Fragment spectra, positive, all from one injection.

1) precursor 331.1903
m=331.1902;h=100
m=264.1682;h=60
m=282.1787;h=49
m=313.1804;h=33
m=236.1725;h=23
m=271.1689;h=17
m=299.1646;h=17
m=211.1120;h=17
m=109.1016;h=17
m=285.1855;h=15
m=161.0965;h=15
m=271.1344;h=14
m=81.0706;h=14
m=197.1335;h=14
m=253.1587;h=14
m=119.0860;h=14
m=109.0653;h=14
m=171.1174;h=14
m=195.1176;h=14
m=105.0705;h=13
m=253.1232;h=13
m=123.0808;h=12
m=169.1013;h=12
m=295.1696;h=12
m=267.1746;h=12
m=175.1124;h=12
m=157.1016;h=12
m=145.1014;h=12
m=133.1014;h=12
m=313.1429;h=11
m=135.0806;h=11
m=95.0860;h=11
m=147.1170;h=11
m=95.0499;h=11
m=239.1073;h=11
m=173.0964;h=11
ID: The ion is C20H27O4+. Confidence 1.00. Eluted at 9.5 min.
Peak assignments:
m/z 331.1902 C20H27O4+ (precursor)
m/z 313.1804 C20H25O3+ (loss of H2O)
m/z 299.1646 C19H23O3+ (loss of CH4O)
m/z 295.1696 C20H23O2+ (loss of 2 H2O)
m/z 285.1855 C19H25O2+ (loss of CH2O2)
m/z 271.1344 C17H19O3+ (loss of C3H8O)
m/z 267.1746 C19H23O+ (loss of CH2O2 + H2O)
m/z 253.1587 C18H21O+ (loss of C2H6O3)
m/z 253.1232 C17H17O2+ (loss of C3H10O2)
m/z 211.1120 C15H15O+
m/z 197.1335 C15H17+
m/z 195.1176 C15H15+
m/z 175.1124 C12H15O+
m/z 173.0964 C12H13O+
m/z 171.1174 C13H15+
m/z 169.1013 C13H13+
m/z 161.0965 C11H13O+
m/z 157.1016 C12H13+
m/z 147.1170 C11H15+
m/z 145.1014 C11H13+
m/z 135.0806 C9H11O+
m/z 133.1014 C10H13+
m/z 123.0808 C8H11O+
m/z 119.0860 C9H11+
m/z 109.1016 C8H13+
m/z 109.0653 C7H9O+
m/z 105.0705 C8H9+
m/z 95.0860 C7H11+
m/z 95.0499 C6H7O+
m/z 81.0706 C6H9+

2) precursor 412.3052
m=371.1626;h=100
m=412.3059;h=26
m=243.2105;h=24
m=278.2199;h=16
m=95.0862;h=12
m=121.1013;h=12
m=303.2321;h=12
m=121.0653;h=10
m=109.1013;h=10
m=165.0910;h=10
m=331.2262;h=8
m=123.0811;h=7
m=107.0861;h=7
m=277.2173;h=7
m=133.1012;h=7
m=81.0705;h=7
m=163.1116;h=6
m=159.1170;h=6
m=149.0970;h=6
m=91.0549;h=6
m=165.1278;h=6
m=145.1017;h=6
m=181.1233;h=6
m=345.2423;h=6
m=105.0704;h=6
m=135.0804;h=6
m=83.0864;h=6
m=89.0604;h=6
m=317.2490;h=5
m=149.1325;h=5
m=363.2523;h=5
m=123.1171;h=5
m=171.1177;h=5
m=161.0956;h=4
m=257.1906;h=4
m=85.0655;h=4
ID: Small ions: 165.1278 C11H17O+, 159.1170 C12H15+, 149.1325 C11H17+, 145.1017 C11H13+, 135.0804 C9H11O+, 133.1012 C10H13+, 123.0811 C8H11O+, 121.1013 C9H13+, 121.0653 C8H9O+, 109.1013 C8H13+, 107.0861 C8H11+, 105.0704 C8H9+, 95.0862 C7H11+, 91.0549 C7H7+, 89.0604 C4H9O2+, 81.0705 C6H9+. No formula scored well. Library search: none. Eluted at 10.8 min.

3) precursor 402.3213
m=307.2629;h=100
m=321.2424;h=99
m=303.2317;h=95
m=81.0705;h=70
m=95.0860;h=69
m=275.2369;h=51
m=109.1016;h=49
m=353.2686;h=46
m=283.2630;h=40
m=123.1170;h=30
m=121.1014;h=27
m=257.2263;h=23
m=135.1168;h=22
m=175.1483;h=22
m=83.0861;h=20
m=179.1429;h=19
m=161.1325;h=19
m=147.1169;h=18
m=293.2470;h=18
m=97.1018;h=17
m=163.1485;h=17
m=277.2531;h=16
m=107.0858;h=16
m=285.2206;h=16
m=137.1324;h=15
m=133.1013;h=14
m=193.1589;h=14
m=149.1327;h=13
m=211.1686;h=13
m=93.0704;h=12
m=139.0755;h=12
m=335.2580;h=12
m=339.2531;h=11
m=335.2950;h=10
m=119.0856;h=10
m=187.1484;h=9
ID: Likely formula C22H40O5 ([M+NH4]+, ion C22H44NO5+). Confidence 0.97. Eluted at 11.0 min.
Peak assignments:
m/z 353.2686 C21H37O4+ (loss of CH7NO)
m/z 339.2531 C20H35O4+ (loss of C2H9NO)
m/z 335.2580 C21H35O3+ (loss of CH9NO2)
m/z 321.2424 C20H33O3+ (loss of C2H11NO2)
m/z 283.2630 C18H35O2+
m/z 277.2531 C19H33O+
m/z 275.2369 C19H31O+
m/z 257.2263 C19H29+
m/z 193.1589 C13H21O+
m/z 187.1484 C14H19+
m/z 179.1429 C12H19O+
m/z 175.1483 C13H19+
m/z 163.1485 C12H19+
m/z 161.1325 C12H17+
m/z 149.1327 C11H17+
m/z 147.1169 C11H15+
m/z 139.0755 C8H11O2+
m/z 137.1324 C10H17+
m/z 135.1168 C10H15+
m/z 133.1013 C10H13+
m/z 123.1170 C9H15+
m/z 121.1014 C9H13+
m/z 119.0856 C9H11+
m/z 109.1016 C8H13+
m/z 107.0858 C8H11+
m/z 97.1018 C7H13+
m/z 95.0860 C7H11+
m/z 93.0704 C7H9+
m/z 83.0861 C6H11+
m/z 81.0705 C6H9+

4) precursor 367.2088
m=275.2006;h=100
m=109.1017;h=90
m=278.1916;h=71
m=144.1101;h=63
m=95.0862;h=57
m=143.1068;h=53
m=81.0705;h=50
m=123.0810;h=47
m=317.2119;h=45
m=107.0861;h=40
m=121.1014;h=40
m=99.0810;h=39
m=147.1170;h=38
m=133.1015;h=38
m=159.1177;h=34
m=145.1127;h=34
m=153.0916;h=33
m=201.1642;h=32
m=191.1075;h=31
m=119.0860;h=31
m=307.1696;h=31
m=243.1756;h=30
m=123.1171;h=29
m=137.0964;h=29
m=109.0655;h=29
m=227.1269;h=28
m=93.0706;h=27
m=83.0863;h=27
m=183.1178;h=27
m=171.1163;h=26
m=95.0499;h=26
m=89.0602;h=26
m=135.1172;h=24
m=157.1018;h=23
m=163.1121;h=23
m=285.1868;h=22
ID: Tentative composition C18H32NaO6+. Confidence 0.56. Eluted at 10.4 min.
Peak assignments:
m/z 275.2006 C18H27O2+ (loss of H5NaO4)
m/z 243.1756 C17H23O+
m/z 227.1269 C10H20NaO4+
m/z 201.1642 C15H21+
m/z 191.1075 C12H15O2+
m/z 183.1178 C14H15+
m/z 171.1163 C13H15+
m/z 163.1121 C11H15O+
m/z 159.1177 C12H15+
m/z 157.1018 C12H13+
m/z 153.0916 C9H13O2+
m/z 147.1170 C11H15+
m/z 143.1068 C8H15O2+
m/z 137.0964 C9H13O+
m/z 135.1172 C10H15+
m/z 133.1015 C10H13+
m/z 123.1171 C9H15+
m/z 123.0810 C8H11O+
m/z 121.1014 C9H13+
m/z 119.0860 C9H11+
m/z 109.1017 C8H13+
m/z 109.0655 C7H9O+
m/z 107.0861 C8H11+
m/z 99.0810 C6H11O+
m/z 95.0862 C7H11+
m/z 95.0499 C6H7O+
m/z 93.0706 C7H9+
m/z 89.0602 C4H9O2+
m/z 83.0863 C6H11+
m/z 81.0705 C6H9+

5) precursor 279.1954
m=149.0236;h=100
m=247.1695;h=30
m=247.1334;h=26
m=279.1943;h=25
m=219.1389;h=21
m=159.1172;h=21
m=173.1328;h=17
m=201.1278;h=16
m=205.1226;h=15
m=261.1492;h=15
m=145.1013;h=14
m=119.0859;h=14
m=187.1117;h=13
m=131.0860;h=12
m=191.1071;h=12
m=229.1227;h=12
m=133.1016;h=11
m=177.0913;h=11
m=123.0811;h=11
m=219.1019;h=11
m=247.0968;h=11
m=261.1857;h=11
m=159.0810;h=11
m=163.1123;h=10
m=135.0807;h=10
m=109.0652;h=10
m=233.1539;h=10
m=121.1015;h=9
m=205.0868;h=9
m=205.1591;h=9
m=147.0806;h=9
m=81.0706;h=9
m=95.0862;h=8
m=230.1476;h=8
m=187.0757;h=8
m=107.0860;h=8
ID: The ion is C17H27O3+. Confidence 1.00. Eluted at 9.2 min.
Peak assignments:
m/z 279.1943 C17H27O3+ (precursor)
m/z 261.1857 C17H25O2+ (loss of H2O)
m/z 247.1695 C16H23O2+ (loss of CH4O)
m/z 233.1539 C15H21O2+ (loss of C2H6O)
m/z 219.1389 C14H19O2+ (loss of C3H8O)
m/z 205.1591 C14H21O+ (loss of C3H6O2)
m/z 205.1226 C13H17O2+ (loss of C4H10O)
m/z 201.1278 C14H17O+ (loss of C3H10O2)
m/z 191.1071 C12H15O2+ (loss of C5H12O)
m/z 177.0913 C11H13O2+
m/z 173.1328 C13H17+
m/z 163.1123 C11H15O+
m/z 159.1172 C12H15+
m/z 147.0806 C10H11O+
m/z 145.1013 C11H13+
m/z 135.0807 C9H11O+
m/z 133.1016 C10H13+
m/z 131.0860 C10H11+
m/z 123.0811 C8H11O+
m/z 121.1015 C9H13+
m/z 119.0859 C9H11+
m/z 109.0652 C7H9O+
m/z 107.0860 C8H11+
m/z 95.0862 C7H11+
m/z 81.0706 C6H9+

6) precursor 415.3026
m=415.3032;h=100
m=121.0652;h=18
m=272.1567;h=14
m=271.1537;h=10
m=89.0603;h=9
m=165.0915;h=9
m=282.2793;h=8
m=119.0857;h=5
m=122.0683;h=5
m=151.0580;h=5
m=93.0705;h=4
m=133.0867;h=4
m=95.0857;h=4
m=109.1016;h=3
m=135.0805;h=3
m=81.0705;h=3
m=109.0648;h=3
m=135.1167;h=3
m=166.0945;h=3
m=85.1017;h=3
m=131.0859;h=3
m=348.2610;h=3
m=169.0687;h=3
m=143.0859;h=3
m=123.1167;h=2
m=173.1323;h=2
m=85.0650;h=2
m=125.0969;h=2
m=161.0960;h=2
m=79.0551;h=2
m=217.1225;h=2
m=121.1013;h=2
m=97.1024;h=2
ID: [M+Na]+ of C21H44O6; a weak lead is 2-[2-[2-[2-(2-undecoxyethoxy)ethoxy]ethoxy]ethoxy]ethanol, CCCCCCCCCCCOCCOCCOCCOCCOCCO or something close to it. Class: Organooxygen compounds. Another ion of the same compound would help confirm this. Confidence 0.59. Eluted at 10.7 min.
Peak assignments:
m/z 415.3032 C21H44NaO6+ (precursor)
m/z 173.1323 C13H17+
m/z 165.0915 C10H13O2+
m/z 161.0960 C11H13O+
m/z 143.0859 C11H11+
m/z 135.1167 C10H15+
m/z 135.0805 C9H11O+
m/z 131.0859 C10H11+
m/z 125.0969 C8H13O+
m/z 123.1167 C9H15+
m/z 121.1013 C9H13+
m/z 121.0652 C8H9O+
m/z 119.0857 C9H11+
m/z 109.1016 C8H13+
m/z 109.0648 C7H9O+
m/z 97.1024 C7H13+
m/z 95.0857 C7H11+
m/z 93.0705 C7H9+
m/z 85.1017 C6H13+
m/z 85.0650 C5H9O+
m/z 81.0705 C6H9+
m/z 79.0551 C6H7+

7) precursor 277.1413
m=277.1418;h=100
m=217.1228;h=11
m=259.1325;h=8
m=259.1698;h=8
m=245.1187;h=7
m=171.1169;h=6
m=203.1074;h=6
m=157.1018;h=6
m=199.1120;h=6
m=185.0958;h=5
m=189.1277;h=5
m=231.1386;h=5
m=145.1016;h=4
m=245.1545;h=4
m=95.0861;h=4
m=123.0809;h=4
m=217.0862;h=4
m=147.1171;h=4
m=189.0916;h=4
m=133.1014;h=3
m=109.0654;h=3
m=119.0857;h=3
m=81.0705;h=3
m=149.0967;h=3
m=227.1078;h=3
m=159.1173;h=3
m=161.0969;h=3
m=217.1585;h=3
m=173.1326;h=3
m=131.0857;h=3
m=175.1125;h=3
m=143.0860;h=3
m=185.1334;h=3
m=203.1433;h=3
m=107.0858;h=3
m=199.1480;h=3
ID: Likely formula C14H22O4 ([M+Na]+, ion C14H22NaO4+). Another ion of the same compound would help confirm this. Confidence 0.80. Eluted at 9.4 min.
Peak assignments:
m/z 277.1418 C14H22NaO4+ (precursor)
m/z 217.1228 C14H17O2+ (loss of H5NaO2)
m/z 203.1433 C14H19O+ (loss of H3NaO3)
m/z 203.1074 C13H15O2+ (loss of CH7NaO2)
m/z 199.1120 C14H15O+ (loss of H7NaO3)
m/z 189.1277 C13H17O+ (loss of CH5NaO3)
m/z 189.0916 C12H13O2+ (loss of C2H9NaO2)
m/z 185.1334 C14H17+ (loss of H5NaO4)
m/z 185.0958 C13H13O+ (loss of CH9NaO3)
m/z 175.1125 C12H15O+
m/z 173.1326 C13H17+
m/z 171.1169 C13H15+
m/z 161.0969 C11H13O+
m/z 159.1173 C12H15+
m/z 157.1018 C12H13+
m/z 149.0967 C10H13O+
m/z 147.1171 C11H15+
m/z 145.1016 C11H13+
m/z 143.0860 C11H11+
m/z 133.1014 C10H13+
m/z 131.0857 C10H11+
m/z 123.0809 C8H11O+
m/z 119.0857 C9H11+
m/z 109.0654 C7H9O+
m/z 107.0858 C8H11+
m/z 95.0861 C7H11+
m/z 81.0705 C6H9+

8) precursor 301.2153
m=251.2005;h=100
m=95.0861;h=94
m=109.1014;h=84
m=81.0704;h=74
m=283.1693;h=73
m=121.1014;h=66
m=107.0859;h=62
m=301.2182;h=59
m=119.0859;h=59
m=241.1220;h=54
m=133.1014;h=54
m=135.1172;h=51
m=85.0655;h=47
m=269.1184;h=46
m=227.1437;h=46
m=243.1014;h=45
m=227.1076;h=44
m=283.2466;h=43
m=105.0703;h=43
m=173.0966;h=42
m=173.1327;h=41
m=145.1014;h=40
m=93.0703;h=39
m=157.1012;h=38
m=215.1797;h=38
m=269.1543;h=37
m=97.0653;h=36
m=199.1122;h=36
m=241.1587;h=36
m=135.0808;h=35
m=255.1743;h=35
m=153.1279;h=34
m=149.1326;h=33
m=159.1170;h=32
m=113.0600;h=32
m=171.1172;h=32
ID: Tentative composition C20H29O2+. Confidence 0.66. Eluted at 9.8 min.
Peak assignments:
m/z 301.2182 C20H29O2+ (precursor)
m/z 255.1743 C18H23O+ (loss of C2H6O)
m/z 251.2005 C16H27O2+ (loss of C4H2)
m/z 241.1587 C17H21O+ (loss of C3H8O)
m/z 227.1437 C16H19O+ (loss of C4H10O)
m/z 215.1797 C16H23+ (loss of C4H6O2)
m/z 199.1122 C14H15O+
m/z 173.1327 C13H17+
m/z 173.0966 C12H13O+
m/z 171.1172 C13H15+
m/z 159.1170 C12H15+
m/z 157.1012 C12H13+
m/z 153.1279 C10H17O+
m/z 149.1326 C11H17+
m/z 145.1014 C11H13+
m/z 135.1172 C10H15+
m/z 135.0808 C9H11O+
m/z 133.1014 C10H13+
m/z 121.1014 C9H13+
m/z 119.0859 C9H11+
m/z 113.0600 C6H9O2+
m/z 109.1014 C8H13+
m/z 107.0859 C8H11+
m/z 105.0703 C8H9+
m/z 97.0653 C6H9O+
m/z 95.0861 C7H11+
m/z 93.0703 C7H9+
m/z 85.0655 C5H9O+
m/z 81.0704 C6H9+

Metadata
Instrument: Q Exactive
Run type: pooled QC
Method: acidic mobile phase
Dataset: 2D-DOM I
